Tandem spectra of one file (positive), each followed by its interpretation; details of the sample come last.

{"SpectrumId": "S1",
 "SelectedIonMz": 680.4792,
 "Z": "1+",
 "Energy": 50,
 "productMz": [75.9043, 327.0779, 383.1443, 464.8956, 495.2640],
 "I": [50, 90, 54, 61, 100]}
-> The ion is C42H67NO4P+. Another ion of the same compound would help confirm this. It comes off at 0.8 min.

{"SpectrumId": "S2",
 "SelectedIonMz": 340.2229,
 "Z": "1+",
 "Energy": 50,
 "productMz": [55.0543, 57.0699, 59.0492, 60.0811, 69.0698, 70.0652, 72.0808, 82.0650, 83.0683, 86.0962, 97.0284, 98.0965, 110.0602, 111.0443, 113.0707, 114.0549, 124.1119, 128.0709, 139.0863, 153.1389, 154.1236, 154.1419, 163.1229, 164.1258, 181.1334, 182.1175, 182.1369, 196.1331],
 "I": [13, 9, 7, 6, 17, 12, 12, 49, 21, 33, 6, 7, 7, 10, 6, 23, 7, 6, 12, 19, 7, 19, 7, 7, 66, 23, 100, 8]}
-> Best ion formula, uncertain: C17H30N3O4+. Likely class: Carboxylic acids and derivatives. A better scan would help confirm this. It comes off at 0.8 min.
Assigned peaks: 55.0543 C4H7+ | 57.0699 C4H9+ | 59.0492 C3H7O+ | 60.0811 C3H10N+ | 69.0698 C5H9+ | 70.0652 C4H8N+ | 72.0808 C4H10N+ | 82.0650 C5H8N+ | 86.0962 C5H12N+ | 97.0284 C5H5O2+ | 98.0965 C6H12N+ | 110.0602 C6H8NO+ | 111.0443 C6H7O2+ | 113.0707 C5H9N2O+ | 114.0549 C5H8NO2+ | 124.1119 C8H14N+ | 128.0709 C6H10NO2+ | 139.0863 C7H11N2O+ | 153.1389 C9H17N2+ | 163.1229 C10H15N2+ | 181.1334 C10H17N2O+ | 182.1175 C10H16NO2+ | 196.1331 C11H18NO2+

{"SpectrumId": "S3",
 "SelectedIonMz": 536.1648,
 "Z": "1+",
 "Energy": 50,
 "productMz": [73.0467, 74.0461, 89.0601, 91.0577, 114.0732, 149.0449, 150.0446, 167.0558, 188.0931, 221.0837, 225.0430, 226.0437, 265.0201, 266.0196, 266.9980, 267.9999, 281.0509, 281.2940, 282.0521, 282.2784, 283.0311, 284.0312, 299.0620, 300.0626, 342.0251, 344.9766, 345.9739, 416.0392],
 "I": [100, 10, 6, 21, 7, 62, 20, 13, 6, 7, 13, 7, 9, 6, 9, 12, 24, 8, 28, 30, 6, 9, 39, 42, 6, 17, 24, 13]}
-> Small ions: 167.0558 C6H7N4O2+, 89.0601 C4H9O2+. It comes off at 0.8 min.

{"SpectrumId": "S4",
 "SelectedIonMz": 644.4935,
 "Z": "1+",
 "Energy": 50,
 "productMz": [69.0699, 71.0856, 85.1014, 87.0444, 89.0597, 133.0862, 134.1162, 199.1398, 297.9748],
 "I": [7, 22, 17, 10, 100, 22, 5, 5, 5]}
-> Tentatively CCCCCCCCCCCCOCCOCCOCCOCCOCCOCCOCCOCCOCCOCCO or a related isomer (C32H66O11, [M+NH4]+). Likely class: Organooxygen compounds. It comes off at 0.8 min.
Assigned peaks: 69.0699 C5H9+ | 71.0856 C5H11+ | 85.1014 C6H13+ | 87.0444 C4H7O2+ | 89.0597 C4H9O2+ | 133.0862 C6H13O3+
Possible structures for C32H66O11 [M+NH4]+ (probability): CCCCCCCCCCCCOCCOCCOCCOCCOCCOCCOCCOCCOCCOCCO: 50% | other: 50%

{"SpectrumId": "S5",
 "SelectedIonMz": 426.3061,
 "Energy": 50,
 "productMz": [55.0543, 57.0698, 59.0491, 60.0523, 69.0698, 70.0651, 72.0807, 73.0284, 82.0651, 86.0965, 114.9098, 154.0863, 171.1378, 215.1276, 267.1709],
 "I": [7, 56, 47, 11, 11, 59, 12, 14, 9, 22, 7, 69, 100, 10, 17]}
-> Best ion formula, uncertain: C20H44NO8+. A better scan would help confirm this. It comes off at 0.8 min.
Assigned peaks: 55.0543 C4H7+ | 57.0698 C4H9+ | 59.0491 C3H7O+ | 69.0698 C5H9+ | 73.0284 C3H5O2+ | 154.0863 C8H12NO2+ | 171.1378 C10H19O2+ | 215.1276 C11H19O4+

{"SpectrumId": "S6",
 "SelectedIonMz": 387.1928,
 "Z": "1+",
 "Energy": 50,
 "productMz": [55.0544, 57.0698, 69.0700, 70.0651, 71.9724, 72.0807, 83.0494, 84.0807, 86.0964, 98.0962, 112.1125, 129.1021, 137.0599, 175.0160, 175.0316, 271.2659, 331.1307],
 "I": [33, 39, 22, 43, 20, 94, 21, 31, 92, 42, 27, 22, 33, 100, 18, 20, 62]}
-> Precursor loses C4H8 to 331.1307. Small ions: 137.0599 C8H9O2+, 129.1021 C6H13N2O+, 98.0962 C6H12N+, 86.0964 C5H12N+, 84.0807 C5H10N+, 83.0494 C5H7O+, 72.0807 C4H10N+, 70.0651 C4H8N+, 69.0700 C5H9+, 57.0698 C4H9+, 55.0544 C4H7+. Commonly read as 86.0964 (leucine or isoleucine immonium), 84.0807 (lysine or pipecolate immonium), 70.0651 (proline immonium), though other structures fit. It comes off at 0.8 min.

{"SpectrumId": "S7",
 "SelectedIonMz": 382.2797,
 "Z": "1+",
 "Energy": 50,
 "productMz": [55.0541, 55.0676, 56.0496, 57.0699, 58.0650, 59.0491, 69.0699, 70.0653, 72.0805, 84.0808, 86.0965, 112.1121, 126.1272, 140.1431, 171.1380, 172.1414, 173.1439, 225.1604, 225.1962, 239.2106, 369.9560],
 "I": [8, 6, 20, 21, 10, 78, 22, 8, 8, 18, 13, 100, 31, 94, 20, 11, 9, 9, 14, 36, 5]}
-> The ion is C18H40NO7+. Likely class: Fatty Acyls. A better scan would help confirm this. It comes off at 0.8 min.
Assigned peaks: 55.0541 C4H7+ | 57.0699 C4H9+ | 59.0491 C3H7O+ | 69.0699 C5H9+ | 171.1380 C10H19O2+

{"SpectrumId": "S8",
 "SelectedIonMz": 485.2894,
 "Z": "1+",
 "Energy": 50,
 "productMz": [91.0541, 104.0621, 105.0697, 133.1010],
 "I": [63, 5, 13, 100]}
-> Likely CCCc1ccc(C2OC(C(O)CO)C3OC(c4ccc(CCC)cc4)OC(CCC)C3O2)cc1 (C29H40O6, [M+H]+). Likely class: Benzene and substituted derivatives. It comes off at 0.8 min.
Assigned peaks: 91.0541 C7H7+ benzyl/tropylium | 105.0697 C8H9+ | 133.1010 C10H13+
Possible structures for C29H40O6 [M+H]+ (probability): CCCc1ccc(C2OC(C(O)CO)C3OC(c4ccc(CCC)cc4)OC(CCC)C3O2)cc1: 87% | other: 13%

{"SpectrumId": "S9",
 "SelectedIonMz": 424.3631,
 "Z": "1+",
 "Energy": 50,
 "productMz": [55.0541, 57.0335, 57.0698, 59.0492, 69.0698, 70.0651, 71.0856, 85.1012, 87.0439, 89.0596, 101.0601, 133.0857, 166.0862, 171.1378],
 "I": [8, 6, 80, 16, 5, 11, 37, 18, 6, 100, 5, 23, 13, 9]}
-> Tentatively Laureth-5, CCCCCCCCCCCCOCCOCCOCCOCCOCCO or a related isomer (C22H46O6, [M+NH4]+). It comes off at 0.8 min.
Assigned peaks: 55.0541 C4H7+ | 57.0335 C3H5O+ | 57.0698 C4H9+ | 59.0492 C3H7O+ | 69.0698 C5H9+ | 71.0856 C5H11+ | 85.1012 C6H13+ | 87.0439 C4H7O2+ | 101.0601 C5H9O2+ | 171.1378 C10H19O2+
Possible structures for C22H46O6 [M+NH4]+ (probability): Laureth-5, CCCCCCCCCCCCOCCOCCOCCOCCOCCO: 56% | CCCCCCCCC(C)CCOCCOCCOCCOCCOCCO: 5% | CCCCCCC(C)CCCCOCCOCCOCCOCCOCCO: 4% | CCCCCC(C)CCCCCOCCOCCOCCOCCOCCO: 4% | other: 31%

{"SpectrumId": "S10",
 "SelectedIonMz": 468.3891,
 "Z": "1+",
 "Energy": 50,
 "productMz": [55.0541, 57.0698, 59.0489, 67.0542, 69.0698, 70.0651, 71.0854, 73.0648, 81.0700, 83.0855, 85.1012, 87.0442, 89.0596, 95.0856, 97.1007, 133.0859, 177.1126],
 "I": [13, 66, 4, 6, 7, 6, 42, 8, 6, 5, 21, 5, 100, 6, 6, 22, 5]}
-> Tentatively Hexaethylene glycol monododecyl ether, CCCCCCCCCCCCOCCOCCOCCOCCOCCOCCO or a related isomer (C24H50O7, [M+NH4]+). Likely class: Organooxygen compounds. It comes off at 0.8 min.
Assigned peaks: 55.0541 C4H7+ | 57.0698 C4H9+ | 59.0489 C3H7O+ | 67.0542 C5H7+ | 69.0698 C5H9+ | 71.0854 C5H11+ | 73.0648 C4H9O+ | 81.0700 C6H9+ | 83.0855 C6H11+ | 85.1012 C6H13+ | 87.0442 C4H7O2+ | 95.0856 C7H11+ | 97.1007 C7H13+
Possible structures for C24H50O7 [M+NH4]+ (probability): Hexaethylene glycol monododecyl ether, CCCCCCCCCCCCOCCOCCOCCOCCOCCOCCO: 54% | other: 46%

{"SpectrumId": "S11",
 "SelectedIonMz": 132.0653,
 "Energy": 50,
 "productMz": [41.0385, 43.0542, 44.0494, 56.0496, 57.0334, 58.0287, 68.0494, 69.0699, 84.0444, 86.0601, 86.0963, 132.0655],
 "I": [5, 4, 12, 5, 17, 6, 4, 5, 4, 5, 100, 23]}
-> The ion is C5H10NO3+. Much of the strong signal is not assigned to this ion. The spectrum may be mixed. It comes off at 0.8 min.

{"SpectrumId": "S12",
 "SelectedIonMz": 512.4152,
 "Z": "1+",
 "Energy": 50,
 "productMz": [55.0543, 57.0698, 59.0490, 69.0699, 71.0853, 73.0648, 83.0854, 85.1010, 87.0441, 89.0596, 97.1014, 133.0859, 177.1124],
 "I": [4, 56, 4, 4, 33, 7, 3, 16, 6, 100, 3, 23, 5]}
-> Tentatively Dodecylheptaglycol, CCCCCCCCCCCCOCCOCCOCCOCCOCCOCCOCCO or a related isomer (C26H54O8, [M+NH4]+). Likely class: Organooxygen compounds. It comes off at 0.8 min.
Assigned peaks: 57.0698 C4H9+ | 69.0699 C5H9+ | 71.0853 C5H11+ | 73.0648 C4H9O+ | 85.1010 C6H13+ | 87.0441 C4H7O2+ | 89.0596 C4H9O2+ | 133.0859 C6H13O3+ | 177.1124 C8H17O4+
Possible structures for C26H54O8 [M+NH4]+ (probability): Dodecylheptaglycol, CCCCCCCCCCCCOCCOCCOCCOCCOCCOCCOCCO: 53% | other: 47%

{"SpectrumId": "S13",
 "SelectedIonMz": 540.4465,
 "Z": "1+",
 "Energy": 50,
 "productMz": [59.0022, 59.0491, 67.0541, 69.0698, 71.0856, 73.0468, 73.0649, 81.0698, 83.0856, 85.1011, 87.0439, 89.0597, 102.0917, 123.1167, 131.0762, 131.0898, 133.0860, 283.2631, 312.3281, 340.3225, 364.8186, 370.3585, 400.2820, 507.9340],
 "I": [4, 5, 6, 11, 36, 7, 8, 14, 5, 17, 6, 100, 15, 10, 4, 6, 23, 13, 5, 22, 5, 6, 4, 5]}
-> Tentatively CCCCCCCCCCCCCCOCCOCCOCCOCCOCCOCCOCCO or a related isomer (C28H58O8, [M+NH4]+). It comes off at 0.8 min.
Assigned peaks: 59.0491 C3H7O+ | 67.0541 C5H7+ | 69.0698 C5H9+ | 71.0856 C5H11+ | 73.0649 C4H9O+ | 81.0698 C6H9+ | 83.0856 C6H11+ | 85.1011 C6H13+ | 87.0439 C4H7O2+ | 123.1167 C9H15+ | 283.2631 C18H35O2+
Possible structures for C28H58O8 [M+NH4]+ (probability): CCCCCCCCCCCCCCOCCOCCOCCOCCOCCOCCOCCO: 51% | other: 49%

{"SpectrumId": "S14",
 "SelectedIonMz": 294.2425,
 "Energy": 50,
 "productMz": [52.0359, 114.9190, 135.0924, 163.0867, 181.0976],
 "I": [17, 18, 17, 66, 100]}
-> Best ion formula, uncertain: C18H32NO2+. Much of the strong signal is not assigned to this ion. It comes off at 0.8 min.

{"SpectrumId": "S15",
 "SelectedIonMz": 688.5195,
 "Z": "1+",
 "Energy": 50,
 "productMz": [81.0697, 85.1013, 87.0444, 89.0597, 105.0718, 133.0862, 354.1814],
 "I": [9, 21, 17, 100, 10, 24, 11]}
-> Tentatively CCCCCCCCCCCCOCCOCCOCCOCCOCCOCCOCCOCCOCCOCCOCCO or a related isomer (C34H70O12, [M+NH4]+). Likely class: Organooxygen compounds. It comes off at 0.8 min.
Assigned peaks: 81.0697 C6H9+ | 85.1013 C6H13+ | 87.0444 C4H7O2+ | 89.0597 C4H9O2+ | 133.0862 C6H13O3+
Possible structures for C34H70O12 [M+NH4]+ (probability): CCCCCCCCCCCCOCCOCCOCCOCCOCCOCCOCCOCCOCCOCCOCCO: 58% | other: 42%

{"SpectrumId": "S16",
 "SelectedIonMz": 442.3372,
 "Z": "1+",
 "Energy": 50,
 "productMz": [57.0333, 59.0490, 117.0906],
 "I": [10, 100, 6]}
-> [M+NH4]+ of C21H44O8; best candidate, uncertain: PPG (7), CC(O)COC(C)COC(C)COC(C)COC(C)COC(C)COC(C)CO. It comes off at 0.8 min.
Assigned peaks: 57.0333 C3H5O+ | 59.0490 C3H7O+ | 117.0906 C6H13O2+
Possible structures for C21H44O8 [M+NH4]+ (probability): PPG (7), CC(O)COC(C)COC(C)COC(C)COC(C)COC(C)COC(C)CO: 64% | other: 36%

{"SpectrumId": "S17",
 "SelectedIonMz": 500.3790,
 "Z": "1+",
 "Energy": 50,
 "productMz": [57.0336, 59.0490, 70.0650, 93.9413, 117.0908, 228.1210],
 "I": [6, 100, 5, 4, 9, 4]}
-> [M+NH4]+ of C24H50O9; best candidate, uncertain: PPG (8), CC(O)COC(C)COC(C)COC(C)COC(C)COC(C)COC(C)COC(C)CO. It comes off at 0.8 min.
Assigned peaks: 57.0336 C3H5O+ | 59.0490 C3H7O+ | 117.0908 C6H13O2+
Possible structures for C24H50O9 [M+NH4]+ (probability): PPG (8), CC(O)COC(C)COC(C)COC(C)COC(C)COC(C)COC(C)COC(C)CO: 70% | CC(O)COC(C)COC(C)COC(C)COCC(C)OCC(C)OCC(C)OCC(C)O: 6% | other: 24%

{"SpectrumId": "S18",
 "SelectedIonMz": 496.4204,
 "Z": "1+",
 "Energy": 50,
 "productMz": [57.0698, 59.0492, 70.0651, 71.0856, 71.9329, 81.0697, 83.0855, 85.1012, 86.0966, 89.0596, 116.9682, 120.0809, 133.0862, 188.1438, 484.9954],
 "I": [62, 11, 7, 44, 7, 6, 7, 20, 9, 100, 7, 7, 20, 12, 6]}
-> Tentatively 3,6,9,12,15,18-Hexaoxadotriacontan-1-ol, CCCCCCCCCCCCCCOCCOCCOCCOCCOCCOCCO or a related isomer (C26H54O7, [M+NH4]+). Likely class: Organooxygen compounds. It comes off at 0.8 min.
Assigned peaks: 57.0698 C4H9+ | 59.0492 C3H7O+ | 71.0856 C5H11+ | 81.0697 C6H9+ | 83.0855 C6H11+ | 85.1012 C6H13+ | 188.1438 C13H18N+
Possible structures for C26H54O7 [M+NH4]+ (probability): 3,6,9,12,15,18-Hexaoxadotriacontan-1-ol, CCCCCCCCCCCCCCOCCOCCOCCOCCOCCOCCO: 55% | other: 45%

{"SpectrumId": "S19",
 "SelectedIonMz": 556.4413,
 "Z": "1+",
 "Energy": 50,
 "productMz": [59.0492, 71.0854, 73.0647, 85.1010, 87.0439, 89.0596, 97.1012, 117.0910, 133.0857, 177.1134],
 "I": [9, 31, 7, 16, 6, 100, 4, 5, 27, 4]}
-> [M+NH4]+ of C28H58O9; probably Octaethylene glycol monododecyl ether, CCCCCCCCCCCCOCCOCCOCCOCCOCCOCCOCCOCCO or a near isomer. It comes off at 0.8 min.
Assigned peaks: 59.0492 C3H7O+ | 71.0854 C5H11+ | 73.0647 C4H9O+ | 85.1010 C6H13+ | 87.0439 C4H7O2+ | 89.0596 C4H9O2+ | 97.1012 C7H13+ | 117.0910 C6H13O2+ | 133.0857 C6H13O3+
Possible structures for C28H58O9 [M+NH4]+ (probability): Octaethylene glycol monododecyl ether, CCCCCCCCCCCCOCCOCCOCCOCCOCCOCCOCCOCCO: 74% | other: 26%

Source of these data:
Organism: Escherichia coli
MS platform: Thermo Orbitrap Exploris 240
Material: culture supernatant
Time: 0 h
Dose: 4x MIC
Strain: clinical isolate
Project: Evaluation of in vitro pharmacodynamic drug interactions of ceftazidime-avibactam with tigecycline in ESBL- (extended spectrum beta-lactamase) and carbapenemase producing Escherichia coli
